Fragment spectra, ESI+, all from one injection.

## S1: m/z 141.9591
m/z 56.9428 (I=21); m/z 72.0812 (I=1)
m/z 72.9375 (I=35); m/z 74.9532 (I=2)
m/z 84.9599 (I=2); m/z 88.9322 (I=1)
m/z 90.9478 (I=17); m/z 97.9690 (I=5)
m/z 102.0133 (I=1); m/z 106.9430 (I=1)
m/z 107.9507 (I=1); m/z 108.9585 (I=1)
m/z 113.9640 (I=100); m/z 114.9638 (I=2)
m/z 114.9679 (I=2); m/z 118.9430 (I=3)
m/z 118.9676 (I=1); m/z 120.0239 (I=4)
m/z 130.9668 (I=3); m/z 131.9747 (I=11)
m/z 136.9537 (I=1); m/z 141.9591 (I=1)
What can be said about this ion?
Reads as inorganic or metal-containing ion. Estimated probability 0.80. Retention time: 177 s.

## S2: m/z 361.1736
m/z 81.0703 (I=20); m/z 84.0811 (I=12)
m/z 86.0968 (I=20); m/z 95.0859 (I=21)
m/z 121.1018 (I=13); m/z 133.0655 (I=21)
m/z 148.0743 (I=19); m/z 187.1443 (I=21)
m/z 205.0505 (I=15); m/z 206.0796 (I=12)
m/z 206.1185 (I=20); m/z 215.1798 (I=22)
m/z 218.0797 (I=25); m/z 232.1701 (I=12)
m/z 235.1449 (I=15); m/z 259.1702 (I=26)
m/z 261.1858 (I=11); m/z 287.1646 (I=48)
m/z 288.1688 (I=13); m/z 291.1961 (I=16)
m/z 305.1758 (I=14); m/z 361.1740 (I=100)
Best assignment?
Small ions: 121.1018 C9H13+, 95.0859 C7H11+, 86.0968 C5H12N+, 84.0811 C5H10N+, 81.0703 C6H9+. Retention time: 180 s.

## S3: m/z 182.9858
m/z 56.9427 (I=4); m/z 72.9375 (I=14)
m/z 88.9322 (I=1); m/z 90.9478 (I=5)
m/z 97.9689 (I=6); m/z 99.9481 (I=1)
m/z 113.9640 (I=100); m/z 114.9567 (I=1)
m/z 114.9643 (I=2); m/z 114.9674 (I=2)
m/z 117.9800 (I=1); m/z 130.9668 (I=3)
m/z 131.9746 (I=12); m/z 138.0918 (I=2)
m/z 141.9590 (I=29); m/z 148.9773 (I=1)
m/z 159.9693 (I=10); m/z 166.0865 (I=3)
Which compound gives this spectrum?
Reads as inorganic or metal-containing ion. Estimated probability 0.80. Retention time: 181 s.

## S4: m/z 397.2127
m/z 55.0548 (I=7) = C4H7+; m/z 81.0702 (I=2)
m/z 83.0858 (I=7) = C6H11+; m/z 84.0810 (I=3)
m/z 86.0966 (I=3); m/z 95.0856 (I=4)
m/z 116.0705 (I=3); m/z 120.0812 (I=3)
m/z 126.0917 (I=14) = C7H12NO+; m/z 133.0652 (I=2)
m/z 170.1178 (I=5) = C9H16NO2+; m/z 180.1023 (I=3)
m/z 187.0583 (I=4); m/z 192.1019 (I=3)
m/z 210.1135 (I=2); m/z 272.1284 (I=100) = C16H18NO3+
m/z 273.0106 (I=2); m/z 273.1327 (I=23)
m/z 287.1641 (I=2); m/z 353.2070 (I=4)
m/z 361.1658 (I=2); m/z 397.2179 (I=13) = C23H29N2O4+ (precursor)
Best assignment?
Best ion formula, uncertain: C23H29N2O4+. Estimated probability 0.67. Retention time: 184 s.

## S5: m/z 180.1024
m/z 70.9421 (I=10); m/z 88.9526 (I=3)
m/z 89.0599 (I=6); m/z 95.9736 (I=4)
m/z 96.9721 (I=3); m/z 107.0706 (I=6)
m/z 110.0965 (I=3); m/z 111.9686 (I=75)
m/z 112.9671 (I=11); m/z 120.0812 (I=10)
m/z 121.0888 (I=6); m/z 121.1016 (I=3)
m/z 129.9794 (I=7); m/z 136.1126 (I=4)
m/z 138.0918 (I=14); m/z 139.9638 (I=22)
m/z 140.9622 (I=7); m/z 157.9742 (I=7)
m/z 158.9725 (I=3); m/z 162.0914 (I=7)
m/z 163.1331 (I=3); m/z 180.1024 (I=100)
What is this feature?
Best ion formula, uncertain: C10H14NO2+. Some main peaks are unassigned, so the spectrum may be mixed. Retention time: 197 s.

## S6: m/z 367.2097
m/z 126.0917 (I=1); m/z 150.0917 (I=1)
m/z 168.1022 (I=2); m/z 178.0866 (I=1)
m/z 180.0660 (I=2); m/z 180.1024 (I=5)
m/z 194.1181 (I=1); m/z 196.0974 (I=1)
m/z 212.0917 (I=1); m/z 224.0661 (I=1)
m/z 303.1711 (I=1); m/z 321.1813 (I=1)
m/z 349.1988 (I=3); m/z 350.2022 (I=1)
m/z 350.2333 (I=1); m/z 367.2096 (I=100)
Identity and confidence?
Best ion formula, uncertain: C18H32NaO6+. This scan alone may not settle the call. Retention time: 200 s.

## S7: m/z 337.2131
m/z 55.0548 (I=7) = C4H7+; m/z 122.0967 (I=43) = C8H12N+
m/z 126.0918 (I=9) = C7H12NO+; m/z 134.0967 (I=9) = C9H12N+
m/z 138.0918 (I=8) = C8H12NO+; m/z 152.1073 (I=29) = C9H14NO+
m/z 156.1022 (I=7) = C8H14NO2+; m/z 164.1073 (I=7) = C10H14NO+
m/z 176.1077 (I=5) = C11H14NO+; m/z 180.1023 (I=15) = C10H14NO2+
m/z 182.1182 (I=76) = C10H16NO2+; m/z 183.1216 (I=9)
m/z 194.1183 (I=100) = C11H16NO2+; m/z 195.1217 (I=14)
m/z 210.1129 (I=18) = C11H16NO3+; m/z 211.1165 (I=24)
m/z 212.1286 (I=51) = C11H18NO3+; m/z 213.1320 (I=5)
m/z 277.1917 (I=5) = C16H25N2O2+; m/z 319.2022 (I=19) = C18H27N2O3+
m/z 320.2057 (I=5); m/z 337.2143 (I=11) = C18H29N2O4+ (precursor)
Annotation?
Best ion formula, uncertain: C18H29N2O4+. This scan alone may not settle the call. Estimated probability 0.73. Retention time: 202 s.

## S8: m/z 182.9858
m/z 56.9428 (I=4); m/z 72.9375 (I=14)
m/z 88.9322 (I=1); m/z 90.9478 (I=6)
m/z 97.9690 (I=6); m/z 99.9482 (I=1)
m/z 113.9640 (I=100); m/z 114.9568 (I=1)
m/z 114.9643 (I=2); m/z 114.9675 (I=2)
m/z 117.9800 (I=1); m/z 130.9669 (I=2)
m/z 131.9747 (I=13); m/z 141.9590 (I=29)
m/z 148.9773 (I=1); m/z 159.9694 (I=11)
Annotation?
Reads as inorganic or metal-containing ion. Estimated probability 0.80. Retention time: 203 s.

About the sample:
Sample origin: Homo sapiens
MS platform: Q Exactive
Preparation in this study: Feces extracted with methanol-water (1:1), sulfadimethoxine internal standard; reverse phase C18 LC, Q Exactive, electrospray positive mode.
Method: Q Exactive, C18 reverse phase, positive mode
Material: feces
Material form: aqueous
Treatment: vegan diet
Extract: methanol-water (1:1)
Dataset: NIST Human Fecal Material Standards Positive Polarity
